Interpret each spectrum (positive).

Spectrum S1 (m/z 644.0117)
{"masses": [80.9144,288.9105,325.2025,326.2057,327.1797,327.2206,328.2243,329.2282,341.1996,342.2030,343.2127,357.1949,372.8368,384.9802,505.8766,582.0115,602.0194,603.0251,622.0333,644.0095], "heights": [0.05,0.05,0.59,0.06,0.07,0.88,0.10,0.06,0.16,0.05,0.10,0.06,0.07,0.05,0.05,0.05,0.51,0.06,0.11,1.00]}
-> Likely inorganic or metal-containing ion. A better scan would help confirm this. Retention 0.1 min.

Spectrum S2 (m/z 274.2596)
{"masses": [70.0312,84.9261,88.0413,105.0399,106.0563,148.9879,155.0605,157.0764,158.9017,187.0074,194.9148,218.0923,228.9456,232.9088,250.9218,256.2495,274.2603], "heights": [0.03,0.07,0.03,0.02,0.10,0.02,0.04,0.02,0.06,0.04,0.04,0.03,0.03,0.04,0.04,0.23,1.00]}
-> Losses from the precursor: H2O to 256.2495. Retention 3.8 min.

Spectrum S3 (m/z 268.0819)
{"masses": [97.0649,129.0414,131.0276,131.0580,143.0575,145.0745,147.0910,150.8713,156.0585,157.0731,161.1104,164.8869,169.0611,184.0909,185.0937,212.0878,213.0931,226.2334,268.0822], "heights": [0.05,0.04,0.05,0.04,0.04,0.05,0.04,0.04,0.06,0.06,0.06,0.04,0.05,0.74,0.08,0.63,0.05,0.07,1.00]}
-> Small ions: 97.0649 C6H9O+. Retention 4.2 min.

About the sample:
The study covers: Sarcophyton glaucum, Sarcophyton trocheliophorum
Instrument: maXis
Study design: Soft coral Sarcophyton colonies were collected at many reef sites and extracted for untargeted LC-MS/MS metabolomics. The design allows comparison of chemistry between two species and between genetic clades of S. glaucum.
Method: C18 reverse phase, ESI positive, maXis
Data set: Sarcophyton coral samples from Palau
Tags: coral
Repository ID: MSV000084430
